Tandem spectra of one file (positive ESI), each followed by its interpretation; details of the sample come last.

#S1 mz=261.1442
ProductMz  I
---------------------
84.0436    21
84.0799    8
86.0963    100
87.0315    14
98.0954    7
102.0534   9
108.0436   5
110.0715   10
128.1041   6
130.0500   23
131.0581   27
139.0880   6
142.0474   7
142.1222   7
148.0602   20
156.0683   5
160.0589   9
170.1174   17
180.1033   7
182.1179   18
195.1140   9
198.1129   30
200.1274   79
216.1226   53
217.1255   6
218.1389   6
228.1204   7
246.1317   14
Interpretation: Neutral losses: CH3NO to 216.1226. Likely formula C11H20N2O5 ([M+H]+, ion C11H21N2O5+). Likely class: Carboxylic acids and derivatives. Observed at 56 s.

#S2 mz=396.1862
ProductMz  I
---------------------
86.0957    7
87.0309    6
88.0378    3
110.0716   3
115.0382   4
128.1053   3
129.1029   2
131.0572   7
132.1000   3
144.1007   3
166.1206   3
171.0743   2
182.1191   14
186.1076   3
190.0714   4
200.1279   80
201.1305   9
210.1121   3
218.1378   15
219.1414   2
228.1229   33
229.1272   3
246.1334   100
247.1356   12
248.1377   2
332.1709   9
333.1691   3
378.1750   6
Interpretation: Likely formula C16H29NO10 ([M+H]+, ion C16H30NO10+). Observed at 57 s.

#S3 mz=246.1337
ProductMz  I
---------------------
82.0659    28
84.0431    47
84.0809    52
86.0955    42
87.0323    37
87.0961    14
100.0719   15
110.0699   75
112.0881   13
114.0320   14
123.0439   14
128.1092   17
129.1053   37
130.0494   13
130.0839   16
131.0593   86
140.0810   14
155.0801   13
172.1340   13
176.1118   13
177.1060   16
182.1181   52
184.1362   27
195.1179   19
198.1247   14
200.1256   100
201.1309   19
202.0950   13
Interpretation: Neutral losses: CH2O2 + H2O to 182.1181, C2H2O3 to 172.1340, C6H10O5 to 84.0809. Best ion formula, uncertain: C11H20NO5+. Observed at 57 s.

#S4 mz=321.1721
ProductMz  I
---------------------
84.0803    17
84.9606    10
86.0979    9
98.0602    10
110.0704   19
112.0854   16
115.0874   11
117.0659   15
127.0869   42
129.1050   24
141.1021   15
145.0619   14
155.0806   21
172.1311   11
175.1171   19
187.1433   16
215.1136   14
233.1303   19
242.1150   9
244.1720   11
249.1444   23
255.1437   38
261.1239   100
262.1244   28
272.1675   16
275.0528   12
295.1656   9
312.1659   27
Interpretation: By mass alone: 127.0869 C6H11N2O+, 117.0659 C4H9N2O2+, 115.0874 C5H11N2O+, 110.0704 C5H8N3+, 98.0602 C5H8NO+, 84.0803 C5H10N+. Observed at 58 s.

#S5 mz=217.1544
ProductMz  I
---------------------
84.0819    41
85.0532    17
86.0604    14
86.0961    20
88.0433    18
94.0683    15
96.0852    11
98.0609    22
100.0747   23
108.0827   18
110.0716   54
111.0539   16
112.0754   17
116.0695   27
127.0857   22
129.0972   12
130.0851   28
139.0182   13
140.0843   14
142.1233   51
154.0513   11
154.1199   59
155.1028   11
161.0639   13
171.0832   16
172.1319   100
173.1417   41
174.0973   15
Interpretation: Neutral losses: CH3NO to 172.1319, C2H5NO2 to 142.1233. Best ion formula, uncertain: C10H21N2O3+. This scan alone may not settle the call. Observed at 60 s.

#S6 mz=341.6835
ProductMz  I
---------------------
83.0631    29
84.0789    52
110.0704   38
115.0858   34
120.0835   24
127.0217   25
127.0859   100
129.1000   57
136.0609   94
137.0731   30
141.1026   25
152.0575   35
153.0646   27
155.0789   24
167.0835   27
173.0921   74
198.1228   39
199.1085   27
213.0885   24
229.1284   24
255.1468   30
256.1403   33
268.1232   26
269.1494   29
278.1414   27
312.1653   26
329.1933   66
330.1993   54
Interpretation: By mass alone: 141.1026 C7H13N2O+, 115.0858 C5H11N2O+, 110.0704 C5H8N3+. Observed at 61 s.

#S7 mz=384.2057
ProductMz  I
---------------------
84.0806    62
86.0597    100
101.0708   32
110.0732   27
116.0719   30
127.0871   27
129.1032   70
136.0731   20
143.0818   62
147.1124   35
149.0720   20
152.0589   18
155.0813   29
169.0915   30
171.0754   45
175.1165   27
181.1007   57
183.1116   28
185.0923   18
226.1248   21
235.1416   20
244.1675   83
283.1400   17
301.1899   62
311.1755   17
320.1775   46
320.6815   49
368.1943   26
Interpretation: By mass alone: 147.1124 C6H15N2O2+, 127.0871 C6H11N2O+, 101.0708 C4H9N2O+, 86.0597 C4H8NO+, 84.0806 C5H10N+. Observed at 62 s.

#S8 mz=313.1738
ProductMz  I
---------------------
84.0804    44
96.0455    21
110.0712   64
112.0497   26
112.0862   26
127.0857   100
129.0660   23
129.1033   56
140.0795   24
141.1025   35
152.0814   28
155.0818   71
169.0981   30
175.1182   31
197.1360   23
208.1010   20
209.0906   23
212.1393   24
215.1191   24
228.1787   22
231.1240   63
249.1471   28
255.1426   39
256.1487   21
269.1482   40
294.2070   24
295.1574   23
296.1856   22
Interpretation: By mass alone: 152.0814 C7H10N3O+, 141.1025 C7H13N2O+, 112.0862 C5H10N3+, 112.0497 C4H6N3O+, 84.0804 C5H10N+. Observed at 62 s.

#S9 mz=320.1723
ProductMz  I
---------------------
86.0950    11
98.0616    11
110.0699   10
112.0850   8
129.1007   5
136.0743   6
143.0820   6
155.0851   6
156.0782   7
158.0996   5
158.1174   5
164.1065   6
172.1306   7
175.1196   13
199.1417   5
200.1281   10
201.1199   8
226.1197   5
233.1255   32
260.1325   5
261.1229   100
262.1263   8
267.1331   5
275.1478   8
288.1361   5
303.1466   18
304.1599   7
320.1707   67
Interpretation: Neutral losses: NH3 to 303.1466. Best ion formula, uncertain: C15H22N5O3+. Observed at 62 s.
Candidates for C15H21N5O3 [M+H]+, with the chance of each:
- N=C(N)NCCCC1NC(=O)C(Cc2ccc(O)cc2)NC1=O 0.36
- not listed 0.64

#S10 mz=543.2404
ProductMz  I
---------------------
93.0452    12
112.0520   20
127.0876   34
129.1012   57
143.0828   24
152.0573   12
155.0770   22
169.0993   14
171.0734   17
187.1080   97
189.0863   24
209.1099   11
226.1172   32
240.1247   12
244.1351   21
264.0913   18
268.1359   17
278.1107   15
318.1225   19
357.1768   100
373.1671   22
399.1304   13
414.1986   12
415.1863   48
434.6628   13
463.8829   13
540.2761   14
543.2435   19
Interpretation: Neutral losses: C5H7NO3 to 414.1986. Likely formula C22H34N6O10 ([M+H]+, ion C22H35N6O10+). This scan alone may not settle the call. Observed at 62 s.

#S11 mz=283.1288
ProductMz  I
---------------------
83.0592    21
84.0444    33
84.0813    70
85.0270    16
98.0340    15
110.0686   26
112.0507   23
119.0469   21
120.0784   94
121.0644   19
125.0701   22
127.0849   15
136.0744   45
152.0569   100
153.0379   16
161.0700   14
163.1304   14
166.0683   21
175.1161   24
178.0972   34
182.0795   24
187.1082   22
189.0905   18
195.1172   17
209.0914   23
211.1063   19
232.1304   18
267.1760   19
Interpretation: Composition C13H19N2O5+; not identified further. This scan alone may not settle the call. Observed at 64 s.

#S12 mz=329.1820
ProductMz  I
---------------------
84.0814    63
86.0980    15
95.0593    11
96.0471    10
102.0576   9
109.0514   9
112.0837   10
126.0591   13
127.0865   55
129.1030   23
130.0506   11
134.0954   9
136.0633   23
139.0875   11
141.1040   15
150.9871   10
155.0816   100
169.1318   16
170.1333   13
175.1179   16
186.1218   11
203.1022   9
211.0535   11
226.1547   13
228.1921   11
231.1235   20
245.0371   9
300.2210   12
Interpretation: Best ion formula, uncertain: C14H25N4O5+. Observed at 64 s.

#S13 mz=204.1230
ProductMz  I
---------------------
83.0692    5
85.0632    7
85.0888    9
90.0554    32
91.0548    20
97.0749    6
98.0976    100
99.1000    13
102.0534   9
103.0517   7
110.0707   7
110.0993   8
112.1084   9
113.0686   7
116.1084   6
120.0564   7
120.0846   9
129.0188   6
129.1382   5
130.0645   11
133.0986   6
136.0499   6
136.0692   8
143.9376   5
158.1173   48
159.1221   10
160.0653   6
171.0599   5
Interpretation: Neutral losses: CH2O2 to 158.1173. Composition C9H18NO4+; not identified further. Observed at 65 s.

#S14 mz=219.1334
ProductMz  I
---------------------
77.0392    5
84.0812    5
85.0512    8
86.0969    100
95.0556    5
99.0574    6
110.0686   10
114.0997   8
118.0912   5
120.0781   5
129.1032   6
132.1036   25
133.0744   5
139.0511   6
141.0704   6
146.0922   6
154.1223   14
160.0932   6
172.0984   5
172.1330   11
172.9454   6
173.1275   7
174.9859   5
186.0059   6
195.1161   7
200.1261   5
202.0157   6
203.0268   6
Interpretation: Likely formula C9H18N2O4 ([M+H]+, ion C9H19N2O4+). Likely class: Carboxylic acids and derivatives. Observed at 66 s.

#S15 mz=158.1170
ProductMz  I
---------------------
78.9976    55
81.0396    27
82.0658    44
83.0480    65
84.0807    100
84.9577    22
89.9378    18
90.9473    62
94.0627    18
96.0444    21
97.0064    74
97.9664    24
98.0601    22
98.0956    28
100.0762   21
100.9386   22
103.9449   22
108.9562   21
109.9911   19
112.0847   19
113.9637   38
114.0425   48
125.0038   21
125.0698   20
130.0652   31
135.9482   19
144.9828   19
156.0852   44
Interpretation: Neutral losses: C2H4O2 to 98.0956. Best ion formula, uncertain: C8H16NO2+. Some main peaks are unassigned, so the spectrum may be mixed. Observed at 66 s.

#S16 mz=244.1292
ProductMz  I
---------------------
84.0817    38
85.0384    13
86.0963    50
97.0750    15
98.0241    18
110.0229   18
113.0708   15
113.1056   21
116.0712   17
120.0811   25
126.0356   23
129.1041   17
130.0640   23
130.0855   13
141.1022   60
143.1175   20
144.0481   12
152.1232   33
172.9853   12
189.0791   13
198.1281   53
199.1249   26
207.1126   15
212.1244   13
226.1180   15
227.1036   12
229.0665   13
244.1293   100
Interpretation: Neutral losses: NH3 to 227.1036, H2O to 226.1180. Likely formula C10H17N3O4 ([M+H]+, ion C10H18N3O4+). Observed at 70 s.

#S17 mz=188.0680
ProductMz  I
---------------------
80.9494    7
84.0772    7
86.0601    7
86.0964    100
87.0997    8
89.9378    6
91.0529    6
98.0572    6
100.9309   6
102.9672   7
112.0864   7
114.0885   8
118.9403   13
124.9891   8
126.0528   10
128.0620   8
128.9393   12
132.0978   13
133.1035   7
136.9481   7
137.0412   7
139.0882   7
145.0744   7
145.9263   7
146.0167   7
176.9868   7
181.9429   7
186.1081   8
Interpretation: By mass alone: 112.0864 C5H10N3+, 86.0601 C4H8NO+. Observed at 70 s.

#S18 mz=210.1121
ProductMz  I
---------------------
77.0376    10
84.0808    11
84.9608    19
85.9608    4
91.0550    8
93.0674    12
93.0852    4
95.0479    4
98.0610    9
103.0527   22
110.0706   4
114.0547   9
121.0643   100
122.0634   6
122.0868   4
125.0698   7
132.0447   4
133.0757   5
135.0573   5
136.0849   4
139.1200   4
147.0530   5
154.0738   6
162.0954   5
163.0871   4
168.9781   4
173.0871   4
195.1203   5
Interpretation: Composition C11H16NO3+; not identified further. This scan alone may not settle the call. Observed at 71 s.

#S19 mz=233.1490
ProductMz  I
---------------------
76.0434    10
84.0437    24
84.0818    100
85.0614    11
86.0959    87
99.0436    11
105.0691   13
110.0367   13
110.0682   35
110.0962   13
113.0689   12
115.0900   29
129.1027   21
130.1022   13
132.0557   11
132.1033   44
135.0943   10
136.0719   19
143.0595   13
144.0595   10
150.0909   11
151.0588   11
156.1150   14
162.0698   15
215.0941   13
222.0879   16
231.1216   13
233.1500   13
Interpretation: Composition C10H21N2O4+; not identified further. This scan alone may not settle the call. Observed at 73 s.

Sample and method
MS platform: maXis
Run type: medium control
Method: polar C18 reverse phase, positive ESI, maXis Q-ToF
Time: 72 h anaerobic incubation
Strain: Gardnerella vaginalis JCP7276
Extract: methanol
Medium: fecal culture medium with bile salts
Dataset: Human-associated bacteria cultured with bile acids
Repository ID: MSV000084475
